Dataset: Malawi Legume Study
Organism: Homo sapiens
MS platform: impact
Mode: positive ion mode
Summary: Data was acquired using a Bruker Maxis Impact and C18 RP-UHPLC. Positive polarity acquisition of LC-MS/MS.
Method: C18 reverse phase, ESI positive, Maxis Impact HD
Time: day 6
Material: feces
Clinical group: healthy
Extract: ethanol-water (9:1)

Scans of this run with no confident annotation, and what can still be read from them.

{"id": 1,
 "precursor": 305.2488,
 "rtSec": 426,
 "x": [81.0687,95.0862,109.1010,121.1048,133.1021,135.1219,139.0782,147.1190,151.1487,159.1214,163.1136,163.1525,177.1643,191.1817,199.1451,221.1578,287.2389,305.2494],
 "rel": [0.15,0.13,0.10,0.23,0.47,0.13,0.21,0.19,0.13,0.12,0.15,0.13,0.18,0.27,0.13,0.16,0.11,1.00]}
The ion is C20H33O2+.

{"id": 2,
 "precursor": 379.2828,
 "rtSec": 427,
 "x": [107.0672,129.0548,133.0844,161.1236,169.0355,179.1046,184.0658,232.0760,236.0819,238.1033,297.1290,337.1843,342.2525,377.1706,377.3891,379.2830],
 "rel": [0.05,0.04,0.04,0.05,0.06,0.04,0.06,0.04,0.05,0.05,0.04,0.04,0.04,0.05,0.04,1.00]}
Best ion formula, uncertain: C23H39O4+. This scan alone may not settle the call.

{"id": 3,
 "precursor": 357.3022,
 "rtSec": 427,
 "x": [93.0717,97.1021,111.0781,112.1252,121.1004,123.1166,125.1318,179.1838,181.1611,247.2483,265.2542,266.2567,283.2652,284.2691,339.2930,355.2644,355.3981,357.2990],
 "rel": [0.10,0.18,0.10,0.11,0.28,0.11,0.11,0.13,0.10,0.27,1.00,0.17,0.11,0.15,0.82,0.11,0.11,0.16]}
Likely formula C21H40O4 ([M+H]+, ion C21H41O4+). Estimated probability 0.74.
Assigned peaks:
- 97.1021 = C7H13+
- 121.1004 = C9H13+
- 123.1166 = C9H15+
- 125.1318 = C9H17+
- 265.2542 = C18H33O+ loss of C3H8O3
- 283.2652 = C18H35O2+ loss of C3H6O2
- 357.2990 = precursor

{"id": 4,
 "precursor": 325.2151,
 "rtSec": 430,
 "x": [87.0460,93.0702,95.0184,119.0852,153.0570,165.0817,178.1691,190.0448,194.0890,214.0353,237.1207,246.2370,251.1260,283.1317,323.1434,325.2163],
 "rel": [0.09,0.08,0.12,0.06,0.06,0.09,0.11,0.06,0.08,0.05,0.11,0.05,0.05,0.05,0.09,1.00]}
Best ion formula, uncertain: C20H30NaO2+. This ion alone may not settle the call.

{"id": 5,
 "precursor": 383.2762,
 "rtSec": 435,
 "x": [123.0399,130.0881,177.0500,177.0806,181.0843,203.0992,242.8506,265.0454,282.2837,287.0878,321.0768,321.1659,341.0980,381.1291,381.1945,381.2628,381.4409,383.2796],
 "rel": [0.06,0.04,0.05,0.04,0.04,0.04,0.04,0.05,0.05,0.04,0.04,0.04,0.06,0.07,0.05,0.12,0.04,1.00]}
Best ion formula, uncertain: C22H39O5+. This scan alone may not settle the call.

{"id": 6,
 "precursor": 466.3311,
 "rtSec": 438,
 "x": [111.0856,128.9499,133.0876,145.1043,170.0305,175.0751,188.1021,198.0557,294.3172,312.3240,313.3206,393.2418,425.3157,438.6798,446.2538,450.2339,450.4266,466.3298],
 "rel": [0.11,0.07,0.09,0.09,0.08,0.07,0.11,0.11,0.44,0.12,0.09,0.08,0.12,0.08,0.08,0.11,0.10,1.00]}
The ion is C23H49NO6P+. This scan alone may not settle the call.

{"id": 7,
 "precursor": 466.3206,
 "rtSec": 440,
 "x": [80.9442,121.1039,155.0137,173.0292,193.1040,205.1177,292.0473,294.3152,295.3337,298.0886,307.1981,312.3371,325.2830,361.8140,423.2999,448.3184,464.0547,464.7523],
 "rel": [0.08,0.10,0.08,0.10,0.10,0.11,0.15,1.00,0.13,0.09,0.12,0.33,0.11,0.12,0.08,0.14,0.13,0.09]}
Tentative formulas, best first: C23H48NO6S+ (score 0.10, explains 47%). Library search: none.

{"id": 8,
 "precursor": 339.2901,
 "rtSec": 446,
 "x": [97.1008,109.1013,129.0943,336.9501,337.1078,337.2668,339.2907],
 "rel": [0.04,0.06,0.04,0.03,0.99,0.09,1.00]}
Best ion formula, uncertain: C21H39O3+. This scan alone may not settle the call.

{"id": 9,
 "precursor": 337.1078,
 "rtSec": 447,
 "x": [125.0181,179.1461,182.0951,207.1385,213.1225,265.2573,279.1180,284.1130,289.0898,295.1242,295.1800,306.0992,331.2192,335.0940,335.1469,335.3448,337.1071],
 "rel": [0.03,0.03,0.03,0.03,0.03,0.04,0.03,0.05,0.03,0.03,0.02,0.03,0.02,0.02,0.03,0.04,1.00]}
Best ion formula, uncertain: C18H18NaO5+. This ion alone may not settle the call.

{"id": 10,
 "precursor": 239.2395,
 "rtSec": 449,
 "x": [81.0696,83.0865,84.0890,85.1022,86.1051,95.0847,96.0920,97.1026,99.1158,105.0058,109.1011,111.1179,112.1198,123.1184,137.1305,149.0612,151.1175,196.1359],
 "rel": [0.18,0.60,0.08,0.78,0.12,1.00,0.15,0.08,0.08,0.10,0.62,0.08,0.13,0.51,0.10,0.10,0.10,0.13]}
By mass alone: 111.1179 C8H15+, 85.1022 C6H13+, 83.0865 C6H11+. No confident formula. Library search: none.

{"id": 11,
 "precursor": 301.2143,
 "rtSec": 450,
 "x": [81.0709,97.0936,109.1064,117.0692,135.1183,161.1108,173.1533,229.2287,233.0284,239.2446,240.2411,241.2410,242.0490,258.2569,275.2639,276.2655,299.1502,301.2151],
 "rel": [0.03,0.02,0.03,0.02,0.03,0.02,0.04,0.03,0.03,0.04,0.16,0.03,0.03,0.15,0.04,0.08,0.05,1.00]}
Best ion formula, uncertain: C20H29O2+. This scan alone may not settle the call.

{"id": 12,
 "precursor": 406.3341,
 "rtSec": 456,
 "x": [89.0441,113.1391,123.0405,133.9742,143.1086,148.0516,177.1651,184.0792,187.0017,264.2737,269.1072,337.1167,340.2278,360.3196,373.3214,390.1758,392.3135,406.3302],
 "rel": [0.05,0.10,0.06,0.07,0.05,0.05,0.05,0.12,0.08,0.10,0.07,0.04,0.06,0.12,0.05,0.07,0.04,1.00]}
Best ion formula, uncertain: C25H44NO3+. This scan alone may not settle the call.

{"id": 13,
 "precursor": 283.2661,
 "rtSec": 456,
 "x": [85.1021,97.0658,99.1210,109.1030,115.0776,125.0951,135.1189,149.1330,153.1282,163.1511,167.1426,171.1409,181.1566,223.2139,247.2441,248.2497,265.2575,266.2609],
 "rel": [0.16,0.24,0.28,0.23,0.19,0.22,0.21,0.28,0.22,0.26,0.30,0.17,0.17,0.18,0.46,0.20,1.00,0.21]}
Precursor loses 2 H2O to 247.2441. By mass alone: 153.1282 C10H17O+, 97.0658 C6H9O+, 85.1021 C6H13+. No confident formula. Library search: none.

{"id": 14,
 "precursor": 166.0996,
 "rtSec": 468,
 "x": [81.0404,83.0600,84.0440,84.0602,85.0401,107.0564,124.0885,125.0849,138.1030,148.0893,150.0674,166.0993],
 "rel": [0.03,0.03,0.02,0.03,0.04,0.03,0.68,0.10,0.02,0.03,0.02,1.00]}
Precursor loses C2H2O to 124.0885. By mass alone: 85.0401 C3H5N2O+. No confident formula. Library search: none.

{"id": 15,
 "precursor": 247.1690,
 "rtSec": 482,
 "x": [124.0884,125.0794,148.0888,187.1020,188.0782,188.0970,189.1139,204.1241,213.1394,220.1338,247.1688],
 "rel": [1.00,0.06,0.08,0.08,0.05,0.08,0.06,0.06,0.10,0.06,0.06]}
Best ion formula, uncertain: C16H23O2+. Estimated probability 0.88.

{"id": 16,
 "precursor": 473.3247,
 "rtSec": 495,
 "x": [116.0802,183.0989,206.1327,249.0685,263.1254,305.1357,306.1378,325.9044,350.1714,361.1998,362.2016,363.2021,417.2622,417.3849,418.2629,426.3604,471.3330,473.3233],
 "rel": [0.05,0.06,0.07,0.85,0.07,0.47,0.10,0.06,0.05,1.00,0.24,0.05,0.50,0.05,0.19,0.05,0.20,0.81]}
Best ion formula, uncertain: C29H45O5+. This scan alone may not settle the call.

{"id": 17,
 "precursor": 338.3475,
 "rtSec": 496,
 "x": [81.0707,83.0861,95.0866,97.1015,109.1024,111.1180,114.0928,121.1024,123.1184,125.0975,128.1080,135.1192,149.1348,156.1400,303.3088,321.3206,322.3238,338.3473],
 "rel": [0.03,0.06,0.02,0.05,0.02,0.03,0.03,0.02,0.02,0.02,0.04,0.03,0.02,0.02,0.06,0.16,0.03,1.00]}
Precursor loses NH3 to 321.3206, H2O + NH3 to 303.3088. By mass alone: 128.1080 C7H14NO+, 121.1024 C9H13+, 111.1180 C8H15+, 109.1024 C8H13+, 97.1015 C7H13+, 95.0866 C7H11+, 83.0861 C6H11+, 81.0707 C6H9+. No confident formula. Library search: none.

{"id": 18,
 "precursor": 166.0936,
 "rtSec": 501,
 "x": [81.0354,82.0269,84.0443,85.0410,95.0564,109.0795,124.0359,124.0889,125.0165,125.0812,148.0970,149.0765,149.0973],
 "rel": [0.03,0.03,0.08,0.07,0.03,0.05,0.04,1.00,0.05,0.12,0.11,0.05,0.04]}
By mass alone: 84.0443 C4H6NO+. No confident formula. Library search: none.

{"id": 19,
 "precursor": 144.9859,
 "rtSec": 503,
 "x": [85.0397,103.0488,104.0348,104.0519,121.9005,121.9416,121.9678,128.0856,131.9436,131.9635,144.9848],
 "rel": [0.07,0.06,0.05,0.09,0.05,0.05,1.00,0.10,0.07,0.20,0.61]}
No confident formula. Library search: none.

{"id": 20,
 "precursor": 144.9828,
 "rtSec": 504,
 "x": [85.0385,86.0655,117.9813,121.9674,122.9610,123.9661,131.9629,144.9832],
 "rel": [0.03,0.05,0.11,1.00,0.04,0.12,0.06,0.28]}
Reads as inorganic or metal-containing ion. Estimated probability 0.80.

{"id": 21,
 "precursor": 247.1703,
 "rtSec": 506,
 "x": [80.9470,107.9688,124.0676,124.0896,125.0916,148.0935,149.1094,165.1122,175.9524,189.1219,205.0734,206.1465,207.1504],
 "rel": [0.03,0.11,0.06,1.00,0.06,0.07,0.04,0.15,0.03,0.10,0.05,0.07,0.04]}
Best ion formula, uncertain: C16H23O2+. This scan alone may not settle the call. Estimated probability 0.87.

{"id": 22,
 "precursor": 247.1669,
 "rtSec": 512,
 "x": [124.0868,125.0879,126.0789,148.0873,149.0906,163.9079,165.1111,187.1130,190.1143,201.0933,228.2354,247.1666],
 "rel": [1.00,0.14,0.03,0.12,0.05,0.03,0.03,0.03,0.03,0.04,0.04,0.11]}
Best ion formula, uncertain: C12H19N6+. This scan alone may not settle the call. Estimated probability 0.89.
Assigned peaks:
- 124.0868 = C6H10N3+
- 148.0873 = C8H10N3+ loss of C4H9N3
- 247.1666 = precursor

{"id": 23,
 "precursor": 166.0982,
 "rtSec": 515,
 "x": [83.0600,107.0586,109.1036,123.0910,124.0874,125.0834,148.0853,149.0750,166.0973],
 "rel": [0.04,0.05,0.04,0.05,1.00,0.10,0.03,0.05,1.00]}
Likely formula C8H11N3O ([M+H]+, ion C8H12N3O+). Estimated probability 0.83.
Assigned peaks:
- 83.0600 = C4H7N2+ loss of C4H5NO
- 123.0910 = C7H11N2+ loss of HNCO
- 124.0874 = C6H10N3+ loss of C2H2O
- 166.0973 = precursor
Possible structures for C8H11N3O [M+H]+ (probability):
- N-(2,4-diaminophenyl)acetamide, CC(=O)Nc1ccc(N)cc1N: 0.06
- CC(=O)Nc1ccc(C)c(N)n1 (in silico): 0.05
- CC(=O)Nc1nc(N)ccc1C (in silico): 0.04
- CC(=O)Nc1cc(C)cc(N)n1 (in silico): 0.04
- other: 0.81

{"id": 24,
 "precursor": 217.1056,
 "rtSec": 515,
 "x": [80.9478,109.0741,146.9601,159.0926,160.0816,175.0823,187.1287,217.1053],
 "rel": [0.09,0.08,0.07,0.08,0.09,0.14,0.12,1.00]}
Reads as inorganic or metal-containing ion. This scan alone may not settle the call. Estimated probability 0.71.

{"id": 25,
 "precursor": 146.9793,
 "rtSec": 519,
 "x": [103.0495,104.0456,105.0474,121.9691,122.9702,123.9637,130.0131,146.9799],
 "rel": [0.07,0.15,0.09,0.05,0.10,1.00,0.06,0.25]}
Reads as inorganic or metal-containing ion. Estimated probability 0.80.
